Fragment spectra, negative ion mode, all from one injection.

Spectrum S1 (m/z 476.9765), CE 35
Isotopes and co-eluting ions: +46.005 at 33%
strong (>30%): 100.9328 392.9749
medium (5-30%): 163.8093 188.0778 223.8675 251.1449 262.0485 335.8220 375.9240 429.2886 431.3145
Reads as inorganic or metal-containing ion. Retention time: 105 s.

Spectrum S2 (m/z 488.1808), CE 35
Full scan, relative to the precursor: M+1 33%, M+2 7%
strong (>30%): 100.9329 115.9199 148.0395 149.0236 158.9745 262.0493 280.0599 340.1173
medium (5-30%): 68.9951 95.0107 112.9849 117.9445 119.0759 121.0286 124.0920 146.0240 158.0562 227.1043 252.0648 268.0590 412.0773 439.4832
Best ion formula, uncertain: C27H26N3O6-. A better scan would help confirm this. Retention time: 105 s.
Annotated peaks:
  340.1173 C19H18NO5-
  280.0599 C16H10NO4-
  252.0648 C15H10NO3-
  227.1043 C10H15N2O4-
  158.0562 C5H8N3O3-
  149.0236 C8H5O3-
  148.0395 C8H6NO2-
  121.0286 C7H5O2-

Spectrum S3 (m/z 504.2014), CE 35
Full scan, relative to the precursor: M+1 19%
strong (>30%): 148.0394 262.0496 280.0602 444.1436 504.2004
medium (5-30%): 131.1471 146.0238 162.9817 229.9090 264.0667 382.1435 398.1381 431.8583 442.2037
Tentative formulas, best first: C29H30NO7- 0.57. The first would be C29H31NO7 as [M-H]-. Under C29H30NO7-: fragments: 444.1436 C26H22NO6-, 442.2037 C28H28NO4-, 398.1381 C25H20NO4-, 382.1435 C25H20NO3-, 280.0602 C16H10NO4-, 264.0667 C16H10NO3-, 148.0394 C8H6NO2-. Retention time: 106 s.

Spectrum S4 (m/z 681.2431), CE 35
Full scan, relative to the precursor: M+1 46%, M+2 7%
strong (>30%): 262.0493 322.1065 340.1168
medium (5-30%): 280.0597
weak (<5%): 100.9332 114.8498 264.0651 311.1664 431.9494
Possibly a dimer of the ion at 340.1168. Tentative formulas, best first: C32H41O16- 0.08; C38H37N2O10- 0.08. Retention time: 106 s.

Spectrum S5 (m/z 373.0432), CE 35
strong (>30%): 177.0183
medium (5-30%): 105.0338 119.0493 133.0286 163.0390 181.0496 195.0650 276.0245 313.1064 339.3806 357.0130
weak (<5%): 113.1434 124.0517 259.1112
Tentative formulas, best first: C14H14ClN2O8- 0.13. The spectrum may be mixed. Retention time: 107 s.

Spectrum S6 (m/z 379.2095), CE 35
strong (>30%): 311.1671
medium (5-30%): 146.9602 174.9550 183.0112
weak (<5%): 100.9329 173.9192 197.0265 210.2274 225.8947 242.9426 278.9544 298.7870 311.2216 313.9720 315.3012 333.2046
Tentative formulas, best first: C21H31O6- 0.21. The spectrum may be mixed. Retention time: 107 s.

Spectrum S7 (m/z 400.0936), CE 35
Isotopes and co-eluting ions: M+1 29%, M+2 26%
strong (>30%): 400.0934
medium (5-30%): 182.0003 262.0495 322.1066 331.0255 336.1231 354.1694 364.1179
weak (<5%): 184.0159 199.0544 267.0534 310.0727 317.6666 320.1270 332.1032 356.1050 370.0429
Best ion formula, uncertain: C21H19ClNO5-. Retention time: 107 s.
Annotated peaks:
  400.0934 C21H19ClNO5- (precursor)
  364.1179 C21H18NO5- loss of HCl
  356.1050 C20H19ClNO3- loss of CO2
  336.1231 C20H18NO4- loss of CHClO
  322.1066 C19H16NO4- loss of C2H3ClO
  320.1270 C20H18NO3- loss of CHClO2
  310.0727 C17H12NO5- loss of C4H7Cl
  184.0159 C8H7ClNO2-
  182.0003 C8H5ClNO2-

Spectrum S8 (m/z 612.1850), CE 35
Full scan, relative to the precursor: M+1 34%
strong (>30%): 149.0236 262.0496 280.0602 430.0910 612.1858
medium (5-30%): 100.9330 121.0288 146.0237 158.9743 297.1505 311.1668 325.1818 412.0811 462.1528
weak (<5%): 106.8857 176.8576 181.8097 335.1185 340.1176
Tentative formulas, best first: C34H30NO10- 0.18. Retention time: 108 s.

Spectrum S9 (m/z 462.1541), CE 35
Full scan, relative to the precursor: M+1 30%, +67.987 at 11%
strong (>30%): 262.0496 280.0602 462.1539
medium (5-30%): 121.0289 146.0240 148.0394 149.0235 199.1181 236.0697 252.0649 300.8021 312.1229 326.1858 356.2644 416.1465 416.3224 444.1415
Best ion formula, uncertain: C26H24NO7-. Retention time: 108 s.
Annotated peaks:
  462.1539 C26H24NO7- (precursor)
  444.1415 C26H22NO6- loss of H2O
  416.1465 C25H22NO5- loss of CH2O2
  312.1229 C18H18NO4-
  280.0602 C16H10NO4-
  252.0649 C15H10NO3-
  236.0697 C15H10NO2-
  149.0235 C8H5O3-
  148.0394 C8H6NO2-
  121.0289 C7H5O2-

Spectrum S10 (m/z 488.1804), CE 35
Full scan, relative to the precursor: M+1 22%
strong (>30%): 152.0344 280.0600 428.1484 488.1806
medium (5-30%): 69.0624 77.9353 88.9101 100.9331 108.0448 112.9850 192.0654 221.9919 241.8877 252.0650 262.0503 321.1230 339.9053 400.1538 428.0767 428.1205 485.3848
Likely formula C27H27N3O6 ([M-H]-, ion C27H26N3O6-). Retention time: 109 s.
Annotated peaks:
  488.1806 C27H26N3O6- (precursor)
  428.1484 C26H22NO5- loss of CH4N2O
  428.1205 C24H18N3O5- loss of C3H8O
  321.1230 C19H17N2O3-
  280.0600 C16H10NO4-
  252.0650 C15H10NO3-
  192.0654 C10H10NO3-
  152.0344 C7H6NO3-
  108.0448 C6H6NO-

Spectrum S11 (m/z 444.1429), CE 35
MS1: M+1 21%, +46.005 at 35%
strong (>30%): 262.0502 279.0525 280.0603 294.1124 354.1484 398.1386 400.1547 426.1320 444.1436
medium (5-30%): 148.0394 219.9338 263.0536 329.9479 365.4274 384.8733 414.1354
Best ion formula, uncertain: C26H22NO6-. This ion alone may not settle the call. Retention time: 109 s.
Annotated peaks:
  444.1436 C26H22NO6- (precursor)
  426.1320 C26H20NO5- loss of H2O
  414.1354 C25H20NO5- loss of CH2O
  400.1547 C25H22NO4- loss of CO2
  398.1386 C25H20NO4- loss of CH2O2
  354.1484 C24H20NO2- loss of C2H2O4
  294.1124 C18H16NO3-
  280.0603 C16H10NO4-
  263.0536 C13H11O6-
  148.0394 C8H6NO2-

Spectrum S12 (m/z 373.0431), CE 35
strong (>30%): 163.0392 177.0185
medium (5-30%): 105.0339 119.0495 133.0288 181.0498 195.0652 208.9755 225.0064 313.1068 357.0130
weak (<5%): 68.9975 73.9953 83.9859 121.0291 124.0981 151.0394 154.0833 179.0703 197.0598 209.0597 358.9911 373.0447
Tentative formulas, best first: C16H13N4O3S2- 0.28. The spectrum may be mixed. Retention time: 110 s.

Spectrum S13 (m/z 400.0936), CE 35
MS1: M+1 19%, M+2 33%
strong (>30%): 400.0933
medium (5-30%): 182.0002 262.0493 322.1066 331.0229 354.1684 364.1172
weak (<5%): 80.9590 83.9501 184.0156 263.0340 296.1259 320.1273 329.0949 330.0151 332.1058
Best ion formula, uncertain: C21H19ClNO5-. Retention time: 110 s.
Annotated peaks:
  400.0933 C21H19ClNO5- (precursor)
  364.1172 C21H18NO5- loss of HCl
  330.0151 C16H9ClNO5- loss of C5H10
  329.0949 C19H18ClO3- loss of C2HNO2
  322.1066 C19H16NO4- loss of C2H3ClO
  320.1273 C20H18NO3- loss of CHClO2
  296.1259 C18H18NO3-
  184.0156 C8H7ClNO2-
  182.0002 C8H5ClNO2-

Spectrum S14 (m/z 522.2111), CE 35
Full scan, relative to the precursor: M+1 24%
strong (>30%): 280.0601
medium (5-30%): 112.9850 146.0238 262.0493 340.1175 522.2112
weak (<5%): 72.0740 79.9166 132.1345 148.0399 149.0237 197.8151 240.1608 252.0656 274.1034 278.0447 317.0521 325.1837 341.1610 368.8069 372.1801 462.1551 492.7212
Tentative formulas, best first: C29H32NO8- 0.32. Retention time: 110 s.

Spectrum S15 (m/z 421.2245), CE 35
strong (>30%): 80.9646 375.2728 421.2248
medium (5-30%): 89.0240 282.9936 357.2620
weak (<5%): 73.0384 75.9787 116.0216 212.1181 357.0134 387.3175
Likely formula C20H38O7S ([M-H]-, ion C20H37O7S-). The spectrum may be mixed. Retention time: 111 s.
Possible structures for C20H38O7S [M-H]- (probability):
  Docusate, CCCCC(CC)COC(=O)CC(C(=O)OCC(CC)CCCC)S(=O)(=O)O, p=0.26
  1,4-dioctoxy-1,4-dioxobutane-2-sulfonic acid, CCCCCCCCOC(=O)CC(C(=O)OCCCCCCCC)S(=O)(=O)O, p=0.10
  2,3-bis(2-ethylhexyl)-2-sulfobutanedioic acid, CCCCC(CC)CC(C(=O)O)C(CC(CC)CCCC)(C(=O)O)S(=O)(=O)O, p=0.08
  not listed, p=0.56
Annotated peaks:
  421.2248 C20H37O7S- (precursor)
  357.2620 C20H37O5- loss of O2S
  89.0240 C3H5O3-
  80.9646 HO3S-

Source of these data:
Species: Homo sapiens
Acquired on: Obitrap ID-X Tribrid
Study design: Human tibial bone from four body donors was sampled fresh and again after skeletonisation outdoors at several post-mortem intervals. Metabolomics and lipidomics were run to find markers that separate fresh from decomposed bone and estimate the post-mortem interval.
Sample: method: HILIC, negative ESI, metabolomics; decomposition stage: Skeletonised; clinical group: deceased body donor; material: tibial bone; time: 219 days post-mortem
Data set: The “ForensOMICS” approach to forensic post-mortem interval estimation: combining metabolomics, lipidomics and proteomics for the analysis human skeletal remains
